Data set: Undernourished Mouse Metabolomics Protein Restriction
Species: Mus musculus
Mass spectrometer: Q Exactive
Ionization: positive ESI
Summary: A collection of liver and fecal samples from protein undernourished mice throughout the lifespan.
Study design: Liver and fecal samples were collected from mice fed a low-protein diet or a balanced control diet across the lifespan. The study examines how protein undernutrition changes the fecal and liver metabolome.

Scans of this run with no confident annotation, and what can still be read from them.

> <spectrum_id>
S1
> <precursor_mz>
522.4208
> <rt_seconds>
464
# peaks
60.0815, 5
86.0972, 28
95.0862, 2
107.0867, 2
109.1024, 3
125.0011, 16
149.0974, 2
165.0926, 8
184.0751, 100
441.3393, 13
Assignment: Tentative formulas, best first: C31H56NO5+, score 0.18. Low-mass fragments fit 86.0972 C5H12N+, 60.0815 C3H10N+.

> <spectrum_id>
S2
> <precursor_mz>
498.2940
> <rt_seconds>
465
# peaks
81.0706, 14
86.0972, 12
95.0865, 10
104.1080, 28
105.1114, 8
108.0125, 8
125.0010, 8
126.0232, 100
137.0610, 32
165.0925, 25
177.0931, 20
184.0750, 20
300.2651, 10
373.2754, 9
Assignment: Low-mass fragments fit 104.1080 C5H14NO+, 95.0865 C7H11+, 86.0972 C5H12N+, 81.0706 C6H9+. Possible markers: 104.1080 (choline).

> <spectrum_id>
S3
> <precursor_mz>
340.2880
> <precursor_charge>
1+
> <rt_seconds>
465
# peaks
57.0707, 18 = C4H9+
67.0548, 9 = C5H7+
69.0705, 9 = C5H9+
79.0548, 9 = C6H7+
81.0342, 10 = C5H5O+
81.0707, 11 = C6H9+
93.0706, 15 = C7H9+
95.0501, 10 = C6H7O+
95.0867, 8 = C7H11+
105.0708, 9 = C8H9+
107.0864, 12 = C8H11+
151.1129, 11 = C10H15O+ (loss of C10H23NO2)
277.2187, 100 = C18H29O2+ (loss of C2H9NO)
295.2286, 21 = C18H31O3+ (loss of C2H7N)
Assignment: Ion C20H38NO3+, likely [M+NH4]+ of C20H34O3; structure open. A better scan would help confirm this. (p = 0.81)

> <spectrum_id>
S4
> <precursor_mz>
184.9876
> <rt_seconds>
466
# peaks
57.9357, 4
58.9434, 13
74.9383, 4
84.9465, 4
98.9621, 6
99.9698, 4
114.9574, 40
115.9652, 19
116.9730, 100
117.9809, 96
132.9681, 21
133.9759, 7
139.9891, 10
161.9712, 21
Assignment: Reads as inorganic or metal-containing ion. (p = 0.80)

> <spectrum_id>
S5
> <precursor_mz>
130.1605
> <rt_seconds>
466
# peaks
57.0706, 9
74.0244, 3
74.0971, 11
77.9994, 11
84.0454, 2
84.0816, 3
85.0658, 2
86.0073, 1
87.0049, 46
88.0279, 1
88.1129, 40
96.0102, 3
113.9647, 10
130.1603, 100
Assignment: Composition C8H20N+; not identified further. A better scan would help confirm this.

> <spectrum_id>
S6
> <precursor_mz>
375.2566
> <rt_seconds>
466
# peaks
55.0550, 10 = C4H7+
69.0706, 12 = C5H9+
81.0706, 17 = C6H9+
95.0864, 16 = C7H11+
121.1023, 8 = C9H13+
135.0817, 16 = C9H11O+
149.0976, 52 = C10H13O+
151.0768, 100 = C9H11O2+
177.0926, 49 = C11H13O2+ (loss of C12H22O2)
185.0979, 13 = C13H13O+ (loss of C10H22O3)
189.0918, 13 = C12H13O2+ (loss of C11H22O2)
191.1085, 36 = C12H15O2+ (loss of C11H20O2)
205.1244, 17 = C13H17O2+ (loss of C10H18O2)
357.2444, 16 = C23H33O3+ (loss of H2O)
Assignment: Composition C23H35O4+; not identified further. A better scan would help confirm this. (p = 0.96).
Chance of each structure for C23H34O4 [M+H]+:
  23% CC(=CCCC1(C)CCc2cc(O)c(C)c(C)c2O1)CCCC(C)C(=O)O
  77% not listed

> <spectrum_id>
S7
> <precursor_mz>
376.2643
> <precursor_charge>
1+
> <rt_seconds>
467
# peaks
95.0865, 7 = C7H11+
122.0740, 7
123.0817, 9 = C8H11O+
135.0817, 4
150.0690, 17
151.0768, 100 = C9H11O2+
152.0848, 6
173.0977, 5 = C12H13O+
187.1135, 7 = C13H15O+ (loss of C8H19N3O2)
189.0928, 5 = C12H13O2+ (loss of C9H21N3O)
191.1085, 17 = C12H15O2+ (loss of C9H19N3O)
330.2581, 6 = C20H32N3O+ (loss of CH2O2)
358.2530, 12 = C21H32N3O2+ (loss of H2O)
376.2639, 73 = C21H34N3O3+ (precursor)
Assignment: Ion C21H34N3O3+, likely [M+H]+ of C21H33N3O3; structure open. (p = 0.71)

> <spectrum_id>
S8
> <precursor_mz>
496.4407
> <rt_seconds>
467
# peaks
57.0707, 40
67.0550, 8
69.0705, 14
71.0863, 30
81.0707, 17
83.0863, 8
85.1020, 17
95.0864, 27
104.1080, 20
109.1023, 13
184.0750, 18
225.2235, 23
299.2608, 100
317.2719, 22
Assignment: Tentative formulas, best first: C30H58NO4+, score 0.51. If C30H58NO4+: peaks explained: 317.2719 C18H37O4+, 299.2608 C18H35O3+, 225.2235 C15H29O+, 109.1023 C8H13+, 104.1080 C5H14NO+, 95.0864 C7H11+, 85.1020 C6H13+, 83.0863 C6H11+, 81.0707 C6H9+, 71.0863 C5H11+, 69.0705 C5H9+, 67.0550 C5H7+, 57.0707 C4H9+.

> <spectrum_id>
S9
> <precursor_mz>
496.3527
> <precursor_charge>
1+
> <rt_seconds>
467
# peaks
57.0707, 39 = C4H9+
67.0550, 10 = C5H7+
69.0706, 13 = C5H9+
71.0863, 30 = C5H11+
81.0707, 17 = C6H9+
83.0863, 10 = C6H11+
85.1020, 18 = C6H13+
95.0865, 23 = C7H11+
104.1081, 6
109.1024, 11 = C8H13+
149.0977, 8 = C10H13O+
225.2234, 23 = C15H29O+
299.2609, 100
317.2716, 25
Assignment: Ion formula probably C24H50NO9+. A better scan would help confirm this. (p = 0.84)

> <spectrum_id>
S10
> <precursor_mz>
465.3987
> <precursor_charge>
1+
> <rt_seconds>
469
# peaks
67.0550, 4 = C5H7+
69.0706, 5 = C5H9+
81.0707, 10 = C6H9+
95.0865, 10 = C7H11+
109.1021, 5 = C8H13+
121.1020, 4
149.0975, 100 = C10H13O+
150.1010, 10
151.0768, 37 = C9H11O2+
177.0930, 8 = C11H13O2+
191.1084, 20 = C12H15O2+
205.1249, 7 = C13H17O2+
411.3688, 8
429.3401, 7
Assignment: Ion formula probably C29H53O4+. This ion alone may not settle the call. (p = 0.68)

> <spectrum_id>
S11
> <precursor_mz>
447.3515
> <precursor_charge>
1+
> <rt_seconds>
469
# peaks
67.0549, 7 = C5H7+
69.0706, 8 = C5H9+
81.0707, 17 = C6H9+
95.0864, 18 = C7H11+
109.1023, 8 = C8H13+
123.0816, 8 = C8H11O+
135.0816, 8 = C9H11O+
149.0976, 94 = C10H13O+
151.0768, 100 = C9H11O2+
167.0718, 8 = C9H11O3+
177.0928, 27 = C11H13O2+
191.1084, 41 = C12H15O2+
205.1243, 22 = C13H17O2+
429.3364, 9 = C28H45O3+ (loss of H2O)
Assignment: [M+H]+ of C28H46O4; a weak lead is 13'-Carboxy-gamma-tocopherol, Cc1c(O)cc2c(c1C)OC(C)(CCCC(C)CCCC(C)CCCC(C)C(=O)O)CC2 or something close to it. Likely class: Prenol lipids. (p = 0.57).
Chance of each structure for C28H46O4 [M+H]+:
  57% 13'-Carboxy-gamma-tocopherol, Cc1c(O)cc2c(c1C)OC(C)(CCCC(C)CCCC(C)CCCC(C)C(=O)O)CC2
  7% CC1=C(C)C(=O)C(CCC(C)CCCC(C)CCCC(C)CCCC(C)C(=O)O)=CC1=O
  3% COc1cc(C)c2c(c1)CCC(C)(CCCC(C)CCCC(C)CCCC(C)C(=O)O)O2
  33% not listed

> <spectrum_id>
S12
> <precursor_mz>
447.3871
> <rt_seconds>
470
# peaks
67.0548, 7 = C5H7+
69.0706, 8 = C5H9+
81.0706, 19 = C6H9+
95.0863, 22 = C7H11+
109.1023, 10 = C8H13+
123.0817, 9 = C8H11O+
135.0817, 9 = C9H11O+
149.0975, 85 = C10H13O+
151.0768, 100 = C9H11O2+
167.0719, 9 = C9H11O3+
177.0927, 33 = C11H13O2+
191.1084, 48 = C12H15O2+
205.1244, 22 = C13H17O2+
429.3400, 9
Assignment: Ion C29H51O3+, likely [M+H]+ of C29H50O3; structure open. (p = 0.78).
Chance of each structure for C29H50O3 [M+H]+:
  30% Tocopherylquinone, CC1=C(C)C(=O)C(CCC(C)(O)CCCC(C)CCCC(C)CCCC(C)C)=C(C)C1=O
  18% Cc1c(O)c(C)c2c(c1CO)OC(C)(CCCC(C)CCCC(C)CCCC(C)C)CC2
  11% CC1=C(C)C2=C(CCC(C)(CCCC(C)CCCC(C)CCCC(C)C)O2)C(C)(O)C1=O
  4% COc1cc2c(c(C)c1C)OC(C)(CCCC(C)CCCC(C)CCCC(C)C)C(O)C2
  37% not listed

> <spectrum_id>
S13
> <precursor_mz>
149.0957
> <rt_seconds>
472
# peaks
65.0388, 12 = C5H5+ (loss of C5H8O)
79.0543, 6 = C6H7+ (loss of C4H6O)
79.9338, 4
91.0543, 6 = C7H7+ (loss of C3H6O)
93.0700, 12 = C7H9+ (loss of C3H4O)
105.0701, 8 = C8H9+ (loss of C2H4O)
116.0633, 4
121.0286, 17
121.0398, 7
121.1013, 15 = C9H13+ (loss of CO)
149.0965, 100 = C10H13O+ (precursor)
Assignment: Composition C10H13O+; not identified further. (p = 1.00).
Chance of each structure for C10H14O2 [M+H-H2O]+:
  46% Perillic acid, C=C(C)C1CC=C(C(=O)O)CC1
  54% not listed

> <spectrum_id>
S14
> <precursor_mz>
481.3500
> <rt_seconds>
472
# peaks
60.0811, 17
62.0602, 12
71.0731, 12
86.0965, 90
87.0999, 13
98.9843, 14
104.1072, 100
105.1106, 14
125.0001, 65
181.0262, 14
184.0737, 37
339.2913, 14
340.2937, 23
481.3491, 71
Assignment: Likely the lipid LPC O-16:1 (C24H50NO6P, [M+H]+). The selected precursor is its M+1 isotope peak. (p = 0.77)

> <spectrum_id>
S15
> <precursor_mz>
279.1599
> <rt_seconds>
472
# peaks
57.0701, 6 = C4H9+
67.0544, 6 = C5H7+
71.0855, 3
81.0699, 5 = C6H9+ (loss of C10H14O4)
95.0855, 6 = C7H11+ (loss of C9H12O4)
109.1010, 3
121.0286, 5 = C7H5O2+ (loss of C9H18O2)
149.0235, 100 = C8H5O3+ (loss of C8H18O)
173.0518, 5
201.0466, 28
219.0571, 34
Assignment: Likely Dibutyl phthalate, CCCCOC(=O)c1ccccc1C(=O)OCCCC or a close isomer (C16H22O4, [M+H]+). (p = 0.80).
Chance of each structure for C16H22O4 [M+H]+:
  80% Dibutyl phthalate, CCCCOC(=O)c1ccccc1C(=O)OCCCC
  6% Diisobutyl phthalate, CC(C)COC(=O)c1ccccc1C(=O)OCC(C)C
  14% not listed

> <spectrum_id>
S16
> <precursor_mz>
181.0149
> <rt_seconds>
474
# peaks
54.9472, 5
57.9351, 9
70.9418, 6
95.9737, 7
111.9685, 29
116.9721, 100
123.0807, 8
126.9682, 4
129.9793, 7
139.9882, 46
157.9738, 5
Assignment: Reads as inorganic or metal-containing ion. (p = 0.80)

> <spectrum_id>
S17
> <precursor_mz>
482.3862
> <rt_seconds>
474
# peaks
60.0810, 6
81.0700, 2
86.0965, 14
95.0856, 5 = C7H11+
104.1071, 50
123.0807, 5 = C8H11O+
125.0000, 8
149.0963, 6 = C10H13O+
151.0755, 100 = C9H11O2+
184.0737, 7
191.1069, 7 = C12H15O2+
205.1228, 2
389.3052, 10 = C25H41O3+ (loss of C3H11NO2)
429.3324, 4
Assignment: Ion formula probably C28H52NO5+. A better scan would help confirm this. (p = 0.87)

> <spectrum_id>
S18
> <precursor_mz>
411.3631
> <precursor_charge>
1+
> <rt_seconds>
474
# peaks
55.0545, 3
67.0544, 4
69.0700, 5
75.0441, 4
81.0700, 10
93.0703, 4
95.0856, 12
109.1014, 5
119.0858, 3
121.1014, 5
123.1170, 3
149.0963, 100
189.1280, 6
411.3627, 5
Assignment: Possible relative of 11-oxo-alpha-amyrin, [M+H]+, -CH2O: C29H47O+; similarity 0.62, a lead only. Tentative formulas, best first: C29H47O+, score 0.32. Low-mass fragments fit 69.0700 C5H9+.

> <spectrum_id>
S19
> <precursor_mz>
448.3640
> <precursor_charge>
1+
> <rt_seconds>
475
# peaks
55.0545, 24 = C4H7+
57.0338, 35 = C3H5O+
67.0544, 58 = C5H7+
69.0700, 30 = C5H9+
81.0700, 65 = C6H9+
83.0856, 29 = C6H11+
95.0857, 89 = C7H11+
109.1014, 40 = C8H13+
121.1014, 38 = C9H13+
135.1170, 32 = C10H15+
149.0963, 91 = C10H13O+
151.0755, 100 = C9H11O2+
247.2423, 46
339.2892, 41 = C21H39O3+ (loss of C3H11NO3)
Assignment: [M+NH4]+ of C24H46O6; a weak lead is Diglyceryl monooleate, CCCCCCCCC=CCCCCCCCC(=O)OCC(O)COCC(O)CO or something close to it. (p = 0.52).
Chance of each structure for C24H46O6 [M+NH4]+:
  28% Diglyceryl monooleate, CCCCCCCCC=CCCCCCCCC(=O)OCC(O)COCC(O)CO
  9% [2-(2,3-dihydroxypropoxy)-3-hydroxypropyl] octadec-9-enoate, CCCCCCCCC=CCCCCCCCC(=O)OCC(CO)OCC(O)CO
  6% CCCCCCCCC=CCCCCCCCC(=O)OC(CO)COCC(O)CO
  57% not listed

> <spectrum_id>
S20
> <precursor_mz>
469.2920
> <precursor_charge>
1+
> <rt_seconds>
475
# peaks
55.0545, 5 = C4H7+
57.0702, 13 = C4H9+
62.0602, 11
67.0543, 4 = C5H7+
71.0856, 9 = C5H11+
81.0700, 10 = C6H9+
95.0859, 9 = C7H11+
195.0714, 4
234.0329, 4
296.2945, 5
297.2986, 4
327.2885, 19 = C20H39O3+ (loss of C2H7O5P)
328.2915, 24
469.2926, 100 = C22H46O8P+ (precursor)
Assignment: Likely the lipid LPG O-16:1 (C22H45O8P, [M+H]+). A better scan would help confirm this. (p = 0.86)

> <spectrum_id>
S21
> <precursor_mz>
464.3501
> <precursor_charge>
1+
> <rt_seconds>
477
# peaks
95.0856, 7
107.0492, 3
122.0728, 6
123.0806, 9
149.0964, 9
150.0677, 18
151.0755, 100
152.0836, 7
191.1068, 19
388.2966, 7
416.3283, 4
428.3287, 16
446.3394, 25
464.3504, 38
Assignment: Tentative formulas, best first: C31H46NO2+, score 0.54; C26H46N3O4+, score 0.31; C24H51NO5P+, score 0.14. If C31H46NO2+: peaks explained: 446.3394 C31H44NO+, 428.3287 C31H42N+, 416.3283 C30H42N+, 388.2966 C28H38N+, 191.1068 C12H15O2+, 151.0755 C9H11O2+, 149.0964 C10H13O+, 123.0806 C8H11O+, 95.0856 C7H11+. Neutral losses: H2O to 446.3394, 2 H2O to 428.3287.

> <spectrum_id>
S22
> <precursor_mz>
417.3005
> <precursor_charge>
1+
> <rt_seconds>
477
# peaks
55.0546, 10 = C4H7+
69.0700, 12 = C5H9+
81.0699, 18 = C6H9+
93.0699, 10 = C7H9+
95.0856, 14 = C7H11+
107.0856, 12 = C8H11+
149.0964, 17 = C10H13O+
165.0912, 100 = C10H13O2+
177.0914, 13 = C11H13O2+
191.1071, 11 = C12H15O2+
203.1073, 10 = C13H15O2+
205.1222, 13 = C13H17O2+
399.2891, 28 = C26H39O3+ (loss of H2O)
417.3000, 21 = C26H41O4+ (precursor)
Assignment: Composition C26H41O4+; not identified further. A better scan would help confirm this. (p = 0.95)

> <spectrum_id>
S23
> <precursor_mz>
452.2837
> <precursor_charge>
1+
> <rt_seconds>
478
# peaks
69.0700, 14 = C5H9+
74.0059, 38 = C2H4NS+
81.0700, 37 = C6H9+
92.0166, 13 = C2H6NOS+
93.0701, 12 = C7H9+
95.0856, 25 = C7H11+
107.0857, 12 = C8H11+
109.1015, 18 = C8H13+
120.0116, 30 = C3H6NO2S+
120.9956, 18 = C3H5O3S+
121.1014, 14 = C9H13+
138.0222, 16 = C3H8NO3S+
162.0221, 100 = C5H8NO3S+
180.0325, 22 = C5H10NO4S+
Assignment: Tentatively CC(=O)NC(CS(=O)CC=C(C)CCC=C(C)CCC=C(C)CCC=C(C)C)C(=O)O (C25H41NO4S, [M+H]+). (p = 0.53).
Chance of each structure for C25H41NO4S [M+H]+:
  53% CC(=O)NC(CS(=O)CC=C(C)CCC=C(C)CCC=C(C)CCC=C(C)C)C(=O)O
  47% not listed

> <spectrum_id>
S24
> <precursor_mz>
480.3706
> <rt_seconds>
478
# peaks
67.0543, 7 = C5H7+
69.0700, 7 = C5H9+
81.0702, 11 = C6H9+
95.0856, 16 = C7H11+
109.1011, 9 = C8H13+
149.0964, 9 = C10H13O+
151.0756, 32 = C9H11O2+
163.1118, 6 = C11H15O+
165.0910, 100 = C10H13O2+
177.0917, 6 = C11H13O2+
205.1229, 13 = C13H17O2+
399.2884, 7 = C26H39O3+ (loss of C2H11NO2)
417.3009, 31 = C26H41O4+ (loss of C2H9NO)
427.3570, 6
Assignment: Ion formula probably C28H50NO5+. (p = 0.85)

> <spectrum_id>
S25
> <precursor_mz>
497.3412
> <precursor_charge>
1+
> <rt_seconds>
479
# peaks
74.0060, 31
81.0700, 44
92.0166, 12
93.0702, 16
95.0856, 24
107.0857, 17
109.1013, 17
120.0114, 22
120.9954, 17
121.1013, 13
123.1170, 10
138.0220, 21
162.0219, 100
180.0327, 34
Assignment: Tentative formulas, best first: C27H49N2O4S+, score 0.36.

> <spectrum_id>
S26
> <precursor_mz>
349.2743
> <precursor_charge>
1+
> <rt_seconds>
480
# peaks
57.0701, 4 = C4H9+
67.0544, 3 = C5H7+
69.0699, 5 = C5H9+
71.0854, 2
81.0700, 5 = C6H9+
95.0855, 5 = C7H11+
107.0858, 3
109.0650, 14 = C7H9O+
109.1012, 2
123.0806, 34 = C8H11O+
135.0808, 3 = C9H11O+
179.1432, 66 = C12H19O+ (loss of C10H18O2)
293.2112, 7 = C18H29O3+ (loss of C4H8)
349.2737, 100 = C22H37O3+ (precursor)
Assignment: [M+H]+ of C22H36O3; a weak lead is 12,15-Epoxy-13,14-dimethyleicosa-10,12,14-trienoic acid, CCCCCc1oc(C=CCCCCCCCCC(=O)O)c(C)c1C or something close to it. Likely class: Fatty Acyls. (p = 0.55).
Chance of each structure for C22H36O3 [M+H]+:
  55% 12,15-Epoxy-13,14-dimethyleicosa-10,12,14-trienoic acid, CCCCCc1oc(C=CCCCCCCCCC(=O)O)c(C)c1C
  45% not listed

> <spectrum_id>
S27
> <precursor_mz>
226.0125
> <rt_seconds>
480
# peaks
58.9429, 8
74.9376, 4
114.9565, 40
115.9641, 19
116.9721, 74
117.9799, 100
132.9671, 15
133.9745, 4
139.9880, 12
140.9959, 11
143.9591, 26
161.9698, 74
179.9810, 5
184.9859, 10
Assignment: Reads as inorganic or metal-containing ion. (p = 0.80)

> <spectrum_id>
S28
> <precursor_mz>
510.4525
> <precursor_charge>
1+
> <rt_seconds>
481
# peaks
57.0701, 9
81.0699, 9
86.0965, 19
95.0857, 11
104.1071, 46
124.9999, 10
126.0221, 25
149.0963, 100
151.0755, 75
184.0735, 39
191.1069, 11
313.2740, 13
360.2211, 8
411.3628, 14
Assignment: Tentative formulas, best first: C31H60NO4+, score 0.38. Low-mass fragments fit 104.1071 C5H14NO+, 86.0965 C5H12N+, 57.0701 C4H9+. Possible markers: 104.1071 (choline).

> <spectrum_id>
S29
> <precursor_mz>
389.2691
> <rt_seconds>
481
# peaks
55.0546, 11 = C4H7+
69.0700, 18 = C5H9+
81.0699, 12 = C6H9+
95.0857, 10 = C7H11+
109.1013, 9 = C8H13+
149.0963, 17 = C10H13O+
165.0912, 100 = C10H13O2+
177.0913, 11 = C11H13O2+
191.1074, 9 = C12H15O2+ (loss of C12H22O2)
203.1071, 11 = C13H15O2+ (loss of C11H22O2)
205.1219, 13 = C13H17O2+ (loss of C11H20O2)
343.2622, 10 = C23H35O2+ (loss of CH2O2)
371.2580, 26 = C24H35O3+ (loss of H2O)
389.2678, 18 = C24H37O4+ (precursor)
Assignment: Ion C24H37O4+, likely [M+H]+ of C24H36O4; structure open. (p = 0.88).
Chance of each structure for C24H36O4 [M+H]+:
  15% CC(=CCCC(C)CCCC1(C)CCc2c(C)c(O)c(C)c(C)c2O1)C(=O)O (in silico)
  85% not listed
